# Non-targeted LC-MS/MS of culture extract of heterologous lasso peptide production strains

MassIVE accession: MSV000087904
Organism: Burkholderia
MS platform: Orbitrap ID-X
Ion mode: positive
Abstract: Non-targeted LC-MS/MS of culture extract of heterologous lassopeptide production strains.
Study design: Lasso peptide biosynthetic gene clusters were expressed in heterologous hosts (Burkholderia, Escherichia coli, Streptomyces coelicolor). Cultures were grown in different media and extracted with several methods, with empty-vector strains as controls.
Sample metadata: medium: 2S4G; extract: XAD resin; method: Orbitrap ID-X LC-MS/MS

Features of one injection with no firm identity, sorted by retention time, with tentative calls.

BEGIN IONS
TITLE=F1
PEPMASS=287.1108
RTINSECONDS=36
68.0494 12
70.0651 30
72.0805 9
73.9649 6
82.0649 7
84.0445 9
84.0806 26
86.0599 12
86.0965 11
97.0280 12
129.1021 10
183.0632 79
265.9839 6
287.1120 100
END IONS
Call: By mass alone: 86.0965 C5H12N+, 86.0599 C4H8NO+, 84.0806 C5H10N+, 70.0651 C4H8N+, 68.0494 C4H6N+. Commonly read as 84.0806 (lysine or pipecolate immonium), 70.0651 (proline immonium), though other structures fit.

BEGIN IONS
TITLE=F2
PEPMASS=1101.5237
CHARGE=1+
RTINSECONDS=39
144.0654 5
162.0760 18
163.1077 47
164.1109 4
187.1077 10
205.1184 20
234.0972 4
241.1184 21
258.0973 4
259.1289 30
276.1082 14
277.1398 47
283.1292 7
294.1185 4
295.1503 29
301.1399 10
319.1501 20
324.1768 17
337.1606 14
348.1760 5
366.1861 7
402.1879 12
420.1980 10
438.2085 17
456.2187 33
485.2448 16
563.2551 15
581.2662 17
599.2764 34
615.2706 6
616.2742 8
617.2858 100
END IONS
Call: By mass alone: 163.1077 C6H15N2O3+, 144.0654 C6H10NO3+.

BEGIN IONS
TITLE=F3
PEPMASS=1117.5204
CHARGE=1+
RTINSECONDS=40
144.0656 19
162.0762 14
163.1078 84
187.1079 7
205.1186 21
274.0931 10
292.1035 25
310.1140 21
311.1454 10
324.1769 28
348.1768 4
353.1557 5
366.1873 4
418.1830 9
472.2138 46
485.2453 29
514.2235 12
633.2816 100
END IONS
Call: By mass alone: 163.1078 C6H15N2O3+, 162.0762 C6H12NO4+, 144.0656 C6H10NO3+.

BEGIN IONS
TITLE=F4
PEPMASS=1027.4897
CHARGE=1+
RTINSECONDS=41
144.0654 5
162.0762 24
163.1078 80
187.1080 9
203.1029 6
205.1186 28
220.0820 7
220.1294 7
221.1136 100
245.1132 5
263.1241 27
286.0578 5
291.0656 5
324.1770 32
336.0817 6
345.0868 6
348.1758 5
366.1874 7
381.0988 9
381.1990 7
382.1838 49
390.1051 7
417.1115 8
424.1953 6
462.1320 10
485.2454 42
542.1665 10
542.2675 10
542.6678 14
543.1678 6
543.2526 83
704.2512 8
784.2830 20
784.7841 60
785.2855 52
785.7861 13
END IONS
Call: By mass alone: 163.1078 C6H15N2O3+, 144.0654 C6H10NO3+.

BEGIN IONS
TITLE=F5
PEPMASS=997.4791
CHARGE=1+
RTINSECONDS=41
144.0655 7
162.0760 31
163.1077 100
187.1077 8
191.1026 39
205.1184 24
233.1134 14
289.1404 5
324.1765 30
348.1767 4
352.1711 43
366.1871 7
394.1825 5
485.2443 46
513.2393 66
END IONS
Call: By mass alone: 163.1077 C6H15N2O3+, 144.0655 C6H10NO3+.

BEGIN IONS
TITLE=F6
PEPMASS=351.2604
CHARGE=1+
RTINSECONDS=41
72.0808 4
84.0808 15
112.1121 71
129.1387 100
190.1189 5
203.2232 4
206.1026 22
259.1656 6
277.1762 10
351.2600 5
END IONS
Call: By mass alone: 129.1387 C7H17N2+, 112.1121 C7H14N+, 84.0808 C5H10N+. Commonly read as 84.0808 (lysine or pipecolate immonium), though other structures fit.

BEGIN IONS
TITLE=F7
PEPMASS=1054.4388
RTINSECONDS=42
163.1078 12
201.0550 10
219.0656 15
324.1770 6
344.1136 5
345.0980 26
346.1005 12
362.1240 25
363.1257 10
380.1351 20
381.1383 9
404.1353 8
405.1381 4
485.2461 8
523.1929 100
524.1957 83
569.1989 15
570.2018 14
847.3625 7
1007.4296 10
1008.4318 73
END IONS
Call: Neutral losses: CH2O2 to 1008.4318. By mass alone: 163.1078 C6H15N2O3+.

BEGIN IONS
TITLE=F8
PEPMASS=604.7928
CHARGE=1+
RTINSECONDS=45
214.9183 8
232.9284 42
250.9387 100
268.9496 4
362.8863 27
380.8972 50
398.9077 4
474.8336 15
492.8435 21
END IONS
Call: Likely inorganic or metal-containing ion.
